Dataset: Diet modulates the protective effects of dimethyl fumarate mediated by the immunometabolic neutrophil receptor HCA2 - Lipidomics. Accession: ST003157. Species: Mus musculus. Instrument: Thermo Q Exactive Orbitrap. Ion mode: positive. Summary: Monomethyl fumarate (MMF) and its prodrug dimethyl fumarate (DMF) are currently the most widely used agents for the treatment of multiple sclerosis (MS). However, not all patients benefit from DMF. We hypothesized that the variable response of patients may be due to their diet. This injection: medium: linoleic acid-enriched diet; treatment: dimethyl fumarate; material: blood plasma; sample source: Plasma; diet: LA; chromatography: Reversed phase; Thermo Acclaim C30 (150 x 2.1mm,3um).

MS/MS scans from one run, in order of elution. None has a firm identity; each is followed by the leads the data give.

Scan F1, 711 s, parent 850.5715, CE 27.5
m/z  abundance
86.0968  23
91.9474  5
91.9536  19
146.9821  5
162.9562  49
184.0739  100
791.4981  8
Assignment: Probably PC 38:3, C46H86NO8P, as [M+K]+. Another ion of the same compound would help confirm this. Confidence 0.86.
Assigned peaks: 86.0968 C5H12N+; 162.9562 C2H5KO4P+; 791.4981 C43H77KO8P+ (C3H9N lost)

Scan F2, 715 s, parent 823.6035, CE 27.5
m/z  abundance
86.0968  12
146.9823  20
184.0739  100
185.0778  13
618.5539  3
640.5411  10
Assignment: Best ion formula, uncertain: C47H85NO8P+.

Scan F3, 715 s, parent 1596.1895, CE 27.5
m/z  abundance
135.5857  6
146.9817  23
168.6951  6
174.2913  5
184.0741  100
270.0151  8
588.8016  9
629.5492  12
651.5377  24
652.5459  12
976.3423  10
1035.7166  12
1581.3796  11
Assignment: Best ion formula, uncertain: C90H169N2O16P2+.
Assigned peaks: 184.0741 C5H15NO4P+

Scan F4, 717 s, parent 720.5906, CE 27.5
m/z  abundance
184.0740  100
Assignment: Probably PC O-32:0, C40H82NO7P, as [M+H]+. Confidence 0.86.
Assigned peaks: 184.0740 C5H15NO4P+

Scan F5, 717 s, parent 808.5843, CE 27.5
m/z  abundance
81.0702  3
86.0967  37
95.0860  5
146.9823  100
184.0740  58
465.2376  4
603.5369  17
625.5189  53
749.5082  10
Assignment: Likely formula C44H84NO8P ([M+Na]+, ion C44H84NNaO8P+). Class: Glycerophospholipids. Confidence 0.71.
Assigned peaks: 86.0967 C5H12N+; 95.0860 C7H11+; 146.9823 C2H5NaO4P+; 465.2376 C23H39NaO6P+; 749.5082 C41H75NaO8P+ (C3H9N lost)

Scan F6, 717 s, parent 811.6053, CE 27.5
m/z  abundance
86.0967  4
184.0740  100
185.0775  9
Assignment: Probably PC 38:4, C46H84NO8P, as [M+H]+. The selected precursor is its M+1 isotope peak. Confidence 0.86.

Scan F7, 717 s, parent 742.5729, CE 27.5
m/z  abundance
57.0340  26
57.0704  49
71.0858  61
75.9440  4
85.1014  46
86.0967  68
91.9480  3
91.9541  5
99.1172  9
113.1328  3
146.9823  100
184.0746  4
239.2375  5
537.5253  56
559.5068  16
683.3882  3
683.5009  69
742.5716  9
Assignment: Likely formula C40H82NO7P ([M+Na]+, ion C40H82NNaO7P+). Class: Glycerophospholipids. Confidence 0.86.
Assigned peaks: 57.0340 C3H5O+; 57.0704 C4H9+; 71.0858 C5H11+; 85.1014 C6H13+; 86.0967 C5H12N+; 99.1172 C7H15+; 146.9823 C2H5NaO4P+; 239.2375 C16H31O+; 537.5253 C35H69O3+; 683.5009 C37H73NaO7P+ (C3H9N lost); 742.5716 precursor

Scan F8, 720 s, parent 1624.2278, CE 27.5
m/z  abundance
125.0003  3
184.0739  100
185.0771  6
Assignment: Probably PC 38:3, C46H86NO8P, as [2M+H]+. Another ion of the same compound would help confirm this. Confidence 0.81.
Assigned peaks: 184.0739 C5H15NO4P+

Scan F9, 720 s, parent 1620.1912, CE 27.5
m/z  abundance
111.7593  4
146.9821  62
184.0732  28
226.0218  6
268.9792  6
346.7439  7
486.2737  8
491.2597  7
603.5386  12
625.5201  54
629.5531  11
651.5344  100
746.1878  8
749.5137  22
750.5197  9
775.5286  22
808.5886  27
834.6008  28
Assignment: Ion formula C92H169N2O16P2+; adduct and structure open. Another ion of the same compound would help confirm this. Much of the strong signal is not assigned to this ion.

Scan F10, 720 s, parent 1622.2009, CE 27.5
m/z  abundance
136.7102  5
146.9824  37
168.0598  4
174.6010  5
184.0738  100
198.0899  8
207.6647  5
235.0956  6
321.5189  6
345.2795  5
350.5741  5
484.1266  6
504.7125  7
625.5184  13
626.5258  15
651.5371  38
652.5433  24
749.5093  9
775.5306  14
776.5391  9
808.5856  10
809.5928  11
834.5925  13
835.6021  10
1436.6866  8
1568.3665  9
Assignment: Ion formula C90H172N2NaO16P2+; adduct and structure open. Another ion of the same compound would help confirm this. Much of the strong signal is not assigned to this ion.

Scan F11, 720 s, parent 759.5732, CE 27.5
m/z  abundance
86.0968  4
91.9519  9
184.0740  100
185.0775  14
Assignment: Probably PC 34:2, C42H80NO8P, as [M+H]+. The selected precursor is its M+1 isotope peak. Confidence 0.90.

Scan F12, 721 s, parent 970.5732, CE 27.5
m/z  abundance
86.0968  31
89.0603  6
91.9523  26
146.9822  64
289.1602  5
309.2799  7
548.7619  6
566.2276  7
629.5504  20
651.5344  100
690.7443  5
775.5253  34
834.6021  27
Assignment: Small ions: 89.0603 C4H9O2+, 86.0968 C5H12N+. Possible markers: 86.0968 (leucine or isoleucine immonium).

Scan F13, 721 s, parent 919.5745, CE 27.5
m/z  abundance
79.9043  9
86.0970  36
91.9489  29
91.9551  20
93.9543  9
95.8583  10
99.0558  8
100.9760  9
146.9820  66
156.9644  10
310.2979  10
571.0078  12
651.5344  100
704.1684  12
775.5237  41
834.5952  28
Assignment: Small ions: 99.0558 C4H7N2O+, 86.0970 C5H12N+. Possible markers: 86.0970 (leucine or isoleucine immonium).

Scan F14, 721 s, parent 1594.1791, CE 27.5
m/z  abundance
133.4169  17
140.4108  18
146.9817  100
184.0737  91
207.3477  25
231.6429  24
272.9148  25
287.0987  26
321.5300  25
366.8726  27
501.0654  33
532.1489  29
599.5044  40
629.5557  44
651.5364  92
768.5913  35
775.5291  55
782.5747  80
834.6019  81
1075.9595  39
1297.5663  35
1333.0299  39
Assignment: Best ion formula, uncertain: C88H168N2NaO16P2+. Another ion of the same compound would help confirm this. Much of the strong signal is not assigned to this ion.

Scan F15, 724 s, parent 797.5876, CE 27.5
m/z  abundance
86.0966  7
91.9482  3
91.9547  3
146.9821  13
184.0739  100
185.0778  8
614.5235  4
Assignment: Best ion formula, uncertain: C45H83NO8P+. The spectrum may be mixed.

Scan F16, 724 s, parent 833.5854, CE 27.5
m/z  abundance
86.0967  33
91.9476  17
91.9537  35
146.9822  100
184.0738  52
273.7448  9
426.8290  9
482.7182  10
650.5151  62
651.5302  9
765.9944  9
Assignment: Probably PC 38:4, C46H84NO8P, as [M+Na]+. The selected precursor is its M+1 isotope peak. Confidence 0.87.

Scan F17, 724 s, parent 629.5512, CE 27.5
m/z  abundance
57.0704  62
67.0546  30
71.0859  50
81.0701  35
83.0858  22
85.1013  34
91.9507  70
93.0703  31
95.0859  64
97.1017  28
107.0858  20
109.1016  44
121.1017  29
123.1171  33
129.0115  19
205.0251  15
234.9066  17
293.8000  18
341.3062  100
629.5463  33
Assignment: Best ion formula, uncertain: C41H73O4+.
Assigned peaks: 57.0704 C4H9+; 67.0546 C5H7+; 71.0859 C5H11+; 81.0701 C6H9+; 83.0858 C6H11+; 85.1013 C6H13+; 93.0703 C7H9+; 95.0859 C7H11+; 97.1017 C7H13+; 107.0858 C8H11+; 109.1016 C8H13+; 121.1017 C9H13+; 123.1171 C9H15+; 341.3062 C21H41O3+; 629.5463 precursor

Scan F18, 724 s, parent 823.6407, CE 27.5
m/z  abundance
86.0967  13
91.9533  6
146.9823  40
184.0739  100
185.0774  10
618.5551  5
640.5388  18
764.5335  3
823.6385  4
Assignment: Probably PC O-40:5, C48H88NO7P, as [M+H]+. The selected precursor is its M+1 isotope peak. Confidence 0.88. The spectrum may be mixed.

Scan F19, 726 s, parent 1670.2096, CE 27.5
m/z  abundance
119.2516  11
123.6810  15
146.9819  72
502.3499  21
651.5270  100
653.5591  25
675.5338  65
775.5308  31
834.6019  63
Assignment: Best ion formula, uncertain: C94H172N2NaO16P2+. Another ion of the same compound would help confirm this. Much of the strong signal is not assigned to this ion.
